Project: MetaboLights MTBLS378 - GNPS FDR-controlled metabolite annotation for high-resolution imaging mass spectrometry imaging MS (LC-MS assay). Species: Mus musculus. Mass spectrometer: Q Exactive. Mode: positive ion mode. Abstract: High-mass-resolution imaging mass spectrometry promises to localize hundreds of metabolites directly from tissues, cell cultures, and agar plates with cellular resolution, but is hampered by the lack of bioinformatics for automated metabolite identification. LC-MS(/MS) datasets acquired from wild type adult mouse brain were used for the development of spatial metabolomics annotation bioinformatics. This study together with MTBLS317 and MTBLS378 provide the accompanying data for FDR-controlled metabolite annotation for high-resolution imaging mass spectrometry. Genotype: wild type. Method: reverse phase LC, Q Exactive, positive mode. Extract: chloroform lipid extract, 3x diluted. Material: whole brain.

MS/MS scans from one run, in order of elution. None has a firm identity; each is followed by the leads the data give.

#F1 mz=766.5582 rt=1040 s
**70-100%** 578.5225
**10-30%** 57.0708 [C4H9+] 69.0707 [C5H9+] 81.0705 [C6H9+] 83.0861 [C6H11+] 95.0860 [C7H11+] 184.0735
**0-10%** 55.0551 [C4H7+] 67.0551 [C5H7+] 71.0863 [C5H11+] 82.0740 85.1017 [C6H13+] 93.0704 96.0893 97.1016 [C7H13+] 109.1015 [C8H13+] 110.1050 111.1173 121.1016 123.1172 135.1172 185.0772 577.5193 [C37H69O4+] 626.5137 [C33H73NO7P+] 627.5235
Assignment: Likely formula C40H77O10P ([M+NH4]+, ion C40H81NO10P+). Class: Glycerophospholipids.

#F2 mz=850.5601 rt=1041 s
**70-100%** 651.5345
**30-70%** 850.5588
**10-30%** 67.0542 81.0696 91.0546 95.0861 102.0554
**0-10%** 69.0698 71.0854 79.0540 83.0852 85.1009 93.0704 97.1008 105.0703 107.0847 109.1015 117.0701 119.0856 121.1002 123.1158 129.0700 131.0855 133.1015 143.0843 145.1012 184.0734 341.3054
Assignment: Best ion formula, uncertain: C47H81NO10P+.

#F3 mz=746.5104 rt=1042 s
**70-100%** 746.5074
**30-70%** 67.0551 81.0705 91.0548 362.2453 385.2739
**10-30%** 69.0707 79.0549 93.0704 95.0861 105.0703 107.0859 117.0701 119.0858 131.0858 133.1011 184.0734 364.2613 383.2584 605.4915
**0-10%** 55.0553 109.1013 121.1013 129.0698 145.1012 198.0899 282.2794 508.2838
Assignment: Formula candidates: C43H73NO7P+ (score 0.54, explains 100%); C45H68N3O6+ (score 0.08, explains 100%). The first would be C43H72NO7P as [M+H]+. If C43H73NO7P+: main product ions: 508.2838 C27H43NO6P+, 364.2613 C18H39NO4P+, 282.2794 C18H36NO+, 198.0899 C6H17NO4P+, 145.1012 C11H13+, 133.1011 C10H13+, 131.0858 C10H11+, 129.0698 C10H9+, 121.1013 C9H13+, 119.0858 C9H11+, 117.0701 C9H9+, 109.1013 C8H13+, 107.0859 C8H11+, 105.0703 C8H9+, 95.0861 C7H11+, 93.0704 C7H9+, 91.0548 C7H7+, 81.0705 C6H9+, 79.0549 C6H7+, 69.0707 C5H9+, 67.0551 C5H7+, 55.0553 C4H7+.

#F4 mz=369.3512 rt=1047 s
**70-100%** 369.3512 [precursor]
**10-30%** 135.1169 [C10H15+] 147.1170 [C11H15+] 161.1328 [C12H17+]
**0-10%** 71.0862 [C5H11+] 81.0704 [C6H9+] 95.0862 [C7H11+] 109.1019 [C8H13+] 121.1015 [C9H13+] 123.1187 189.1647 [C14H21+] 201.1645 [C15H21+] 277.2912 [C20H37+ (C7H8 lost)] 287.2730 311.3257 352.1166
Assignment: Tentatively 5-beta-cholestan-3-beta,6-beta-diol, CC(C)CCCC(C)C1CCC2C3CC(O)C4CC(O)CCC4(C)C3CCC12C or a related isomer (C27H48O2, [M+H-2H2O]+). Class: Steroids and steroid derivatives.

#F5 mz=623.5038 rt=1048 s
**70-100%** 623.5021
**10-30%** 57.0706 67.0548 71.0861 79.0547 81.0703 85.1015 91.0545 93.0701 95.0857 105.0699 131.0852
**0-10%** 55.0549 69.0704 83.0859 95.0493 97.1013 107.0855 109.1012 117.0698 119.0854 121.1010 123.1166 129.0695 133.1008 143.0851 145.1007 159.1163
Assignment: Formula candidates: C41H67O4+ (score 0.80, explains 89%). If C41H67O4+: peaks explained: 133.1008 C10H13+, 131.0852 C10H11+, 129.0695 C10H9+, 123.1166 C9H15+, 121.1010 C9H13+, 119.0854 C9H11+, 117.0698 C9H9+, 109.1012 C8H13+, 107.0855 C8H11+, 105.0699 C8H9+, 97.1013 C7H13+, 95.0857 C7H11+, 95.0493 C6H7O+, 93.0701 C7H9+, 91.0545 C7H7+, 85.1015 C6H13+, 83.0859 C6H11+, 81.0703 C6H9+, 79.0547 C6H7+, 71.0861 C5H11+, 69.0704 C5H9+, 67.0548 C5H7+, 57.0706 C4H9+, 55.0549 C4H7+.

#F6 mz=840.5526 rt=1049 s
**70-100%** 840.5544 [precursor]
**30-70%** 91.0548 [C7H7+] 699.5349
**10-30%** 67.0551 [C5H7+] 79.0549 [C6H7+] 81.0705 [C6H9+] 93.0704 [C7H9+] 95.0861 [C7H11+] 105.0703 [C8H9+] 107.0859 [C8H11+] 117.0702 [C9H9+] 119.0858 [C9H11+] 131.0856 [C10H11+] 133.1012 [C10H13+] 184.0734 655.5540
**0-10%** 69.0707 [C5H9+] 83.0862 [C6H11+] 95.0497 [C6H7O+] 109.1016 [C8H13+] 121.1013 [C9H13+] 129.0701 [C10H9+] 143.0857 [C11H11+] 145.1014 [C11H13+] 147.1172 [C11H15+] 159.1167 [C12H15+] 653.5457 782.5743
Assignment: Composition C49H79NO8P+; not identified further. Class: Glycerophospholipids.

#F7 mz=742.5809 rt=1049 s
**70-100%** 262.2530 [C18H32N+] 724.5724 [C42H78NO8+ (H2O lost)]
**30-70%** 264.2686 [C18H34N+] 562.5193 [C36H68NO3+]
**10-30%** 250.2529 [C17H32N+]
**0-10%** 56.0500 67.0551 81.0706 [C6H9+] 83.0858 93.0700 95.0859 [C7H11+] 109.1017 121.1011 184.0735 252.2689 [C17H34N+] 280.2637 [C18H34NO+] 282.2798 [C18H36NO+] 544.5084 580.5287 742.5796 [precursor]
Assignment: A weak lead: HexCer 36:2;O3, C42H79NO9, [M+H]+.

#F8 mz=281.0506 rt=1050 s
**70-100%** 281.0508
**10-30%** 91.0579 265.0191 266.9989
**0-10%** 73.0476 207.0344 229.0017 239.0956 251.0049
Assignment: Likely siloxane background ion.

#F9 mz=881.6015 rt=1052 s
**70-100%** 651.5348
**10-30%** 88.0399 [C3H6NO2+] 116.0709 [C5H10NO2+]
**0-10%** 67.0550 [C5H7+] 69.0707 71.0863 [C5H11+] 79.0549 [C6H7+] 81.0706 [C6H9+] 83.0861 85.1018 [C6H13+] 91.0548 [C7H7+] 93.0704 [C7H9+] 95.0861 [C7H11+] 97.1017 105.0704 107.0860 109.1014 [C8H13+] 117.0702 [C9H9+] 119.0858 [C9H11+] 123.1172 131.0856 [C10H11+] 133.1012 145.1013 864.5766
Assignment: Best ion formula, uncertain: C48H86N2O10P+. This ion alone may not settle the call.

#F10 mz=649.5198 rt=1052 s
**70-100%** 649.5192 [precursor]
**10-30%** 67.0551 [C5H7+] 69.0707 [C5H9+] 81.0706 [C6H9+] 91.0548 [C7H7+] 95.0861 [C7H11+]
**0-10%** 55.0551 [C4H7+] 57.0708 [C4H9+] 79.0549 [C6H7+] 83.0861 [C6H11+] 93.0704 [C7H9+] 95.0498 [C6H7O+] 97.0655 [C6H9O+] 97.1017 [C7H13+] 105.0702 [C8H9+] 107.0860 [C8H11+] 109.1016 [C8H13+] 117.0704 [C9H9+] 119.0859 [C9H11+] 121.1014 [C9H13+] 123.1172 [C9H15+] 129.0701 [C10H9+] 131.0856 [C10H11+] 133.1017 [C10H13+] 135.1170 [C10H15+] 143.0860 [C11H11+] 145.1015 [C11H13+] 159.1172 [C12H15+]
Assignment: Likely formula C43H70O5 ([M+H-H2O]+, ion C43H69O4+). Class: Glycerolipids.

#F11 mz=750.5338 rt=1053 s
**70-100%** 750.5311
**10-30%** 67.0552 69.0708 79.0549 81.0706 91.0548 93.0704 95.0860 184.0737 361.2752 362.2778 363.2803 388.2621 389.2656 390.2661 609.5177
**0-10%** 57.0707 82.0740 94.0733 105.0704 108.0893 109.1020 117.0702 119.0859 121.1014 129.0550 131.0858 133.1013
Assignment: Composition C43H75NO7P+; not identified further. Class: Glycerophospholipids. What was isolated is the M+2 isotope of that ion.

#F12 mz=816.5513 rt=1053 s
**70-100%** 675.5348 816.5539 [precursor]
**30-70%** 67.0550 [C5H7+] 81.0705 [C6H9+] 91.0548 [C7H7+] 93.0704 [C7H9+] 105.0703 [C8H9+] 119.0857 [C9H11+]
**10-30%** 69.0707 [C5H9+] 79.0549 [C6H7+] 95.0860 [C7H11+] 107.0859 [C8H11+] 117.0702 [C9H9+] 121.1014 [C9H13+] 131.0856 [C10H11+] 133.1012 [C10H13+]
**0-10%** 57.0708 [C4H9+] 83.0861 [C6H11+] 97.0653 [C6H9O+] 109.1015 [C8H13+] 135.1169 [C10H15+] 145.1012 [C11H13+] 147.1169 [C11H15+] 161.1322 [C12H17+] 184.0733 203.1794 [C15H23+] 389.3047 627.5344
Assignment: Composition C47H79NO8P+; not identified further. Class: Glycerophospholipids.

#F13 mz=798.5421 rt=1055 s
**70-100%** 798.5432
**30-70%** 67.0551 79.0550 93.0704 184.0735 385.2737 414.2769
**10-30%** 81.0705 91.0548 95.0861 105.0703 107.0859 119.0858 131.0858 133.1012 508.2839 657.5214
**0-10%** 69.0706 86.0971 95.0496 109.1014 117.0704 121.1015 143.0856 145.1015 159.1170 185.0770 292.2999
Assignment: Low-mass fragments fit 159.1170 C12H15+, 145.1015 C11H13+, 143.0856 C11H11+, 133.1012 C10H13+, 131.0858 C10H11+, 121.1015 C9H13+, 119.0858 C9H11+, 117.0704 C9H9+, 109.1014 C8H13+, 107.0859 C8H11+, 105.0703 C8H9+, 95.0861 C7H11+, 95.0496 C6H7O+, 93.0704 C7H9+, 91.0548 C7H7+, 86.0971 C5H12N+, 81.0705 C6H9+, 79.0550 C6H7+, 69.0706 C5H9+, 67.0551 C5H7+. Commonly read as 91.0548 (benzyl or tropylium), though other structures fit.

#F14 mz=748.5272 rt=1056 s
**70-100%** 81.0706 [C6H9+] 362.2770 389.2644
**30-70%** 67.0551 [C5H7+] 69.0707 [C5H9+] 79.0549 [C6H7+] 91.0548 [C7H7+] 93.0704 [C7H9+] 95.0860 [C7H11+] 105.0703 [C8H9+] 107.0860 [C8H11+] 119.0858 [C9H11+] 121.1014 [C9H13+] 133.1012 [C10H13+] 184.0731 361.2734 363.2802 388.2609 [C24H36O4+•] 390.2673 609.5155 [C40H67NO3+•]
**10-30%** 55.0551 [C4H7+] 82.0739 96.0893 109.1016 [C8H13+] 117.0701 [C9H9+] 120.0892 129.0549 [C6H9O3+] 131.0856 [C10H11+]
Assignment: Best ion formula, uncertain: C43H75NO7P+. Class: Glycerophospholipids.

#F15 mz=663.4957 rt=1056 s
**70-100%** 551.5034 [C35H67O4+]
**10-30%** 57.0708 [C4H9+] 71.0863 [C5H11+] 81.0706 [C6H9+] 85.1018 [C6H13+] 95.0861 [C7H11+]
**0-10%** 55.0552 67.0550 [C5H7+] 69.0706 [C5H9+] 83.0862 [C6H11+] 97.1016 109.1016 [C8H13+] 123.1171 169.0261 [C4H10O5P+]
Assignment: [M+H]+ of C36H71O8P; probably CCCCCCCCCCCCCCCC(=O)OCC(COP(=O)(O)OC)OC(=O)CCCCCCCCCCCCCCC or a near isomer. Class: Glycerophospholipids.
Ranked candidates for C36H71O8P [M+H]+: CCCCCCCCCCCCCCCC(=O)OCC(COP(=O)(O)OC)OC(=O)CCCCCCCCCCCCCCC 79%; CCCCCCCCCCCCCCCCC(=O)OC(COC(=O)CCCCCCCCCCCCCC)COP(=O)(O)OC 6%; CCCCCCCCCCCCCCCCCC(=O)OC(COC(=O)CCCCCCCCCCCCC)COP(=O)(O)OC 3%; other 12%

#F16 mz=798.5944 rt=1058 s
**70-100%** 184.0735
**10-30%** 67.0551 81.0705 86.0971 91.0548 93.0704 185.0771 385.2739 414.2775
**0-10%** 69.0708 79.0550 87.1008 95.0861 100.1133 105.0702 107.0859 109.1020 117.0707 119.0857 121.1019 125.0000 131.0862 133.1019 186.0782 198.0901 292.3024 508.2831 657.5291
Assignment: Best ion formula, uncertain: C45H83NO8P+.

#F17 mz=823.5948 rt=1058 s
**70-100%** 184.0734
**30-70%** 185.0769 823.5952 [precursor]
**10-30%** 86.0971 [C5H12N+] 186.0779
**0-10%** 60.0816 [C3H10N+] 70.9836 87.1003 125.0001 [C2H6O4P+] 563.5386
Assignment: Likely the lipid PC 38:6 (C46H80NO8P, [M+NH4]+).

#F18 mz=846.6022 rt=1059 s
**70-100%** 184.0734
**30-70%** 846.6008 [precursor]
**10-30%** 86.0971 [C5H12N+]
**0-10%** 60.0817 125.0000 [C2H6O4P+]
Assignment: Best ion formula, uncertain: C49H85NO8P+. Class: Glycerophospholipids.

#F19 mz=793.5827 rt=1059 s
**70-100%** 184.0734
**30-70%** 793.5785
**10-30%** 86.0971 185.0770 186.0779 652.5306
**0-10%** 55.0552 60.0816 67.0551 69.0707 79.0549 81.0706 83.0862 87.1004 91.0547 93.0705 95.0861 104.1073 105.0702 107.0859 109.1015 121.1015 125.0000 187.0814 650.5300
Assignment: Low-mass fragments fit 95.0861 C7H11+, 86.0971 C5H12N+, 81.0706 C6H9+, 67.0551 C5H7+.
